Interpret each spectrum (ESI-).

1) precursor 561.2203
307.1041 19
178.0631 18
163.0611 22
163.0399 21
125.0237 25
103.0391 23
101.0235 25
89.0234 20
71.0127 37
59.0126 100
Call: Candidate ion formulas, none certain: C26H33N4O10- (score 0.08, explains 97%). Collision energy 27.5.

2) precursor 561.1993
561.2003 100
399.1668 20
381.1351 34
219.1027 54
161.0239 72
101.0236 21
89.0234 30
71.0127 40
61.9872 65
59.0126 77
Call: Tentative composition C29H29N4O8-. Confidence 0.59. Collision energy 27.5.
Peak assignments: m/z 561.2003 C29H29N4O8- (precursor); m/z 399.1668 C20H23N4O5-; m/z 219.1027 C13H15O3-; m/z 161.0239 C9H5O3-

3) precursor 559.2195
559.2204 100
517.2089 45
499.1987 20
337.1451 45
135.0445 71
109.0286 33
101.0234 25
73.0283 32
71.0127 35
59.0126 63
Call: Candidate ion formulas, none certain: C30H31N4O7- (score 0.12, explains 91%). Precursor loses C2H2O to 517.2089, C2H4O2 to 499.1987. Collision energy 27.5.

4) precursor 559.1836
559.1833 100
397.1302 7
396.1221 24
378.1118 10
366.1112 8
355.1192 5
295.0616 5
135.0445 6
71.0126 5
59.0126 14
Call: Candidate ion formulas, none certain: C29H27N4O8- (score 0.24, explains 92%). Precursor loses C6H10O5 to 397.1302. Collision energy 27.5.

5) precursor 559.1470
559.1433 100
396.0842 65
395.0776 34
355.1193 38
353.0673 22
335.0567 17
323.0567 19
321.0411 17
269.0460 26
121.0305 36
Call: Tentatively cassiaoccidentalin A, CC1OC(c2c(O)cc3oc(-c4ccc(O)cc4)cc(=O)c3c2O)C(OC2OC(C)C(O)C(O)C2O)C(=O)C1O or a related isomer (C27H28O13, [M-H]-). Confidence 0.58. Collision energy 27.5.
Peak assignments: m/z 559.1433 C27H27O13- (precursor); m/z 396.0842 C21H16O8-•; m/z 395.0776 C21H15O8-; m/z 355.1193 C20H19O6-; m/z 353.0673 C19H13O7-; m/z 335.0567 C19H11O6-; m/z 323.0567 C18H11O6-; m/z 269.0460 C15H9O5-; m/z 121.0305 C7H5O2-
Candidates for C27H28O13 [M-H]-, with the chance of each: cassiaoccidentalin A, CC1OC(c2c(O)cc3oc(-c4ccc(O)cc4)cc(=O)c3c2O)C(OC2OC(C)C(O)C(O)C2O)C(=O)C1O (7%); CC1OC(c2c(O)cc(O)c3c(=O)cc(-c4ccc(O)cc4)oc23)C(OC2OC(C)C(O)C(O)C2O)C(=O)C1O (3%); something else (90%)

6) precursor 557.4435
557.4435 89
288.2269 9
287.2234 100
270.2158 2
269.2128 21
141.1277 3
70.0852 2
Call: Tentative composition C32H61O7-. Likely class: Fatty Acyls. Confidence 0.87. Collision energy 27.5.
Peak assignments: m/z 557.4435 C32H61O7- (precursor); m/z 287.2234 C16H31O4-; m/z 269.2128 C16H29O3-

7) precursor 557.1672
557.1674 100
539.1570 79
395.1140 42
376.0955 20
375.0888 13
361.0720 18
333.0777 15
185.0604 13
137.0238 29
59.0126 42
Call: Candidate ion formulas, none certain: C29H25N4O8- (score 0.34, explains 89%). Precursor loses H2O to 539.1570, C6H10O5 to 395.1140. Collision energy 27.5.

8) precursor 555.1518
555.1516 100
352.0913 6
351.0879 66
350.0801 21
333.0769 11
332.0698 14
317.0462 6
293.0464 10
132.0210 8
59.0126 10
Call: Tentative composition C28H27O12-. Confidence 0.59. Collision energy 27.5.
Peak assignments: m/z 555.1516 C28H27O12- (precursor); m/z 351.0879 C20H15O6-; m/z 350.0801 C20H14O6-•; m/z 333.0769 C20H13O5-; m/z 332.0698 C20H12O5-•; m/z 293.0464 C17H9O5-

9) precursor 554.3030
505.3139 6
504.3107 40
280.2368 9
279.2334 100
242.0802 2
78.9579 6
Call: Likely the lipid LPC 18:2 (C26H50NO7P, [M+Cl]-). Confidence 0.71. Collision energy 27.5.
Peak assignments: m/z 279.2334 C18H31O2-

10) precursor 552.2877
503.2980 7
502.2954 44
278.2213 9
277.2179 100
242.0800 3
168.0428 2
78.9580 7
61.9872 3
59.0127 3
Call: A weak lead: LPC 18:3, C26H48NO7P, [M+Cl]-. Confidence 0.60. Collision energy 27.5.
Peak assignments: m/z 277.2179 C18H29O2-

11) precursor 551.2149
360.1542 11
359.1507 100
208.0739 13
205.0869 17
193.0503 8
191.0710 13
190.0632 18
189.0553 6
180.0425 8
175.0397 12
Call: Tentatively COc1cc(CC2COC(c3cc(OC)c(OC4OC(CO)C(O)C(O)C4O)c(OC)c3)C2CO)ccc1O or a related isomer (C27H36O12, [M-H]-). Confidence 0.51. Collision energy 27.5.
Peak assignments: m/z 359.1507 C20H23O6-; m/z 208.0739 C11H12O4-•; m/z 205.0869 C12H13O3-; m/z 193.0503 C10H9O4-; m/z 191.0710 C11H11O3-; m/z 190.0632 C11H10O3-•; m/z 189.0553 C11H9O3-; m/z 175.0397 C10H7O3-

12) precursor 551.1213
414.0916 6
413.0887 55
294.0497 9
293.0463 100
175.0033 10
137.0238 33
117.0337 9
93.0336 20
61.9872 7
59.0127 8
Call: Candidate ion formulas, none certain: C24H22F3N4O6S- (score 0.15, explains 96%). Collision energy 27.5.

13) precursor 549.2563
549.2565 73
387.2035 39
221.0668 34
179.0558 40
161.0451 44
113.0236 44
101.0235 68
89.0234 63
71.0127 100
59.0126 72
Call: Tentative composition C25H41O13-. The call may need more than this one scan. Collision energy 27.5.

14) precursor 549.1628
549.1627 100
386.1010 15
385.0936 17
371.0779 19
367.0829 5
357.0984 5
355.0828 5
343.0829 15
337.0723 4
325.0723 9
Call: Tentative composition C26H29O13-. Confidence 0.69. Collision energy 27.5.
Peak assignments: m/z 549.1627 C26H29O13- (precursor); m/z 386.1010 C20H18O8-•; m/z 385.0936 C20H17O8-; m/z 371.0779 C19H15O8-; m/z 367.0829 C20H15O7-; m/z 357.0984 C19H17O7-; m/z 355.0828 C19H15O7-; m/z 343.0829 C18H15O7-; m/z 337.0723 C19H13O6-; m/z 325.0723 C18H13O6-

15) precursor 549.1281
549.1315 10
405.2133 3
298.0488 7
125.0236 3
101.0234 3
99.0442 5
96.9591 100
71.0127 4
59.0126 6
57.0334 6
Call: Tentative composition C22H29O14S-. Collision energy 27.5.

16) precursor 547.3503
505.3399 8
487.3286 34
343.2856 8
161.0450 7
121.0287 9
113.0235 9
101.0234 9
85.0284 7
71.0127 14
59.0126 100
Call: Candidate ion formulas, none certain: C29H47N4O6- (score 0.12, explains 89%). Precursor loses C2H4O2 to 487.3286. Collision energy 27.5.

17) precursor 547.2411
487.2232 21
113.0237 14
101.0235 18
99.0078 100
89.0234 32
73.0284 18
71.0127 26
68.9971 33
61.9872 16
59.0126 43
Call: Composition C25H39O13-; not identified further. Collision energy 27.5.

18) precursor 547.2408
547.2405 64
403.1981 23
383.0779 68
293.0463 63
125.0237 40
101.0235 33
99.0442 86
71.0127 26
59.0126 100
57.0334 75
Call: Candidate ion formulas, none certain: C26H35N4O9- (score 0.09, explains 88%). Collision energy 27.5.

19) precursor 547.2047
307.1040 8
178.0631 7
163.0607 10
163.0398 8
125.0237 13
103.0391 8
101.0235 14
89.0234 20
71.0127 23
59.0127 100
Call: Candidate ion formulas, none certain: C25H31N4O10- (score 0.09, explains 97%). Collision energy 27.5.

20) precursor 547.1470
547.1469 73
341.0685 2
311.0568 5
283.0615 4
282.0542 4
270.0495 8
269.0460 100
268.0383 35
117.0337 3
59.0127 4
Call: Candidate ion formulas, none certain: C27H23N4O9- (score 0.11, explains 100%). Collision energy 27.5.

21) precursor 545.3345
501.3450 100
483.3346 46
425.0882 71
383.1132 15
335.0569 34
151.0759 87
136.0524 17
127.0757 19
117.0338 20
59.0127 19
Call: Precursor loses CO2 to 501.3450. Collision energy 27.5.

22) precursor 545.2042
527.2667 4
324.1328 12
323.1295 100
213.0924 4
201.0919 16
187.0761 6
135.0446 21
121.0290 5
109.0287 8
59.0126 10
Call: Candidate ion formulas, none certain: C29H29N4O7- (score 0.13, explains 87%). Collision energy 27.5.

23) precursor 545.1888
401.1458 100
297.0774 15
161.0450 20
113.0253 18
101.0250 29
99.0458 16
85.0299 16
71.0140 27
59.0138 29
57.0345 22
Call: Fragments with one fitting formula: 101.0250 C4H5O3-, 99.0458 C5H7O2-, 85.0299 C4H5O2-, 71.0140 C3H3O2-, 59.0138 C2H3O2-, 57.0345 C3H5O-. Collision energy 27.5.

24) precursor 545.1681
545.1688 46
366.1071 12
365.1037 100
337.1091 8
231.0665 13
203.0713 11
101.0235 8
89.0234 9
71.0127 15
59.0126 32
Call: Candidate ion formulas, none certain: C28H25N4O8- (score 0.16, explains 96%). Collision energy 27.5.

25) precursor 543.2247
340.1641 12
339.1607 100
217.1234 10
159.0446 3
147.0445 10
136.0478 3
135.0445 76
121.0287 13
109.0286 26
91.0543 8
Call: Candidate ion formulas, none certain: C30H31N4O6- (score 0.17, explains 86%). Collision energy 27.5.

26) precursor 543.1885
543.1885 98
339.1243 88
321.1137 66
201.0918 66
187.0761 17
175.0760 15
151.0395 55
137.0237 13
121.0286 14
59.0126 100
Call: Candidate ion formulas, none certain: C29H27N4O7- (score 0.11, explains 95%). Collision energy 27.5.

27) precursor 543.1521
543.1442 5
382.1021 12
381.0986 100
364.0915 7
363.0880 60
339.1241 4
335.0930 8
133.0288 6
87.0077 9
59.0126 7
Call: Tentative composition C27H27O12-. Confidence 0.63. Collision energy 27.5.
Peak assignments: m/z 381.0986 C21H17O7-; m/z 363.0880 C21H15O6-; m/z 335.0930 C20H15O5-; m/z 133.0288 C8H5O2-

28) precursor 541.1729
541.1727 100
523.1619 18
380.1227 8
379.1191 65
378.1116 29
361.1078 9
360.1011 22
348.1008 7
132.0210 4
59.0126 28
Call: Candidate ion formulas, none certain: C29H25N4O7- (score 0.16, explains 92%). Precursor loses H2O to 523.1619. Collision energy 27.5.

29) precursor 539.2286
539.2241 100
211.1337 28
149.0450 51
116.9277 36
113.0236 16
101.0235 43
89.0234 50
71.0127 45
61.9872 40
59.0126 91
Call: Not annotated. Collision energy 27.5.

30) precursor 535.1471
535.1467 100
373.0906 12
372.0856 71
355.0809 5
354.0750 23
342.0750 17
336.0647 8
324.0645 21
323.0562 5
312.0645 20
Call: Candidate ion formulas, none certain: C26H23N4O9- (score 0.11, explains 97%). Collision energy 27.5.

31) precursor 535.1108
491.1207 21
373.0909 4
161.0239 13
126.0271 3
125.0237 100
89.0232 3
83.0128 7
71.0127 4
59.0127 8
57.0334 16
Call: Precursor loses CO2 to 491.1207. Collision energy 27.5.

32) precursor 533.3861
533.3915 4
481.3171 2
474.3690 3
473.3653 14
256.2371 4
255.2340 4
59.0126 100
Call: Candidate ion formulas, none certain: C33H49N4O2- (score 0.20, explains 61%). Precursor loses C2H4O2 to 473.3653. Collision energy 27.5.

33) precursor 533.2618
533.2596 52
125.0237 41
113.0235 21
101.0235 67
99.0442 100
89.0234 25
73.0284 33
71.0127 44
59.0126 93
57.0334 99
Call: Candidate ion formulas, none certain: C26H37N4O8- (score 0.11, explains 96%). Collision energy 27.5.

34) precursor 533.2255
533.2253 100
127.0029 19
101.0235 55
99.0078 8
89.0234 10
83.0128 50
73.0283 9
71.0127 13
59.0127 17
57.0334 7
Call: Candidate ion formulas, none certain: C25H33N4O9- (score 0.08, explains 98%). Collision energy 27.5.

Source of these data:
Study organism: Ormosia hosiei
MS platform: Q Exactive
Data set: Reference metabolome of Ormosia hosiei, several tissues, redundant spectra removed
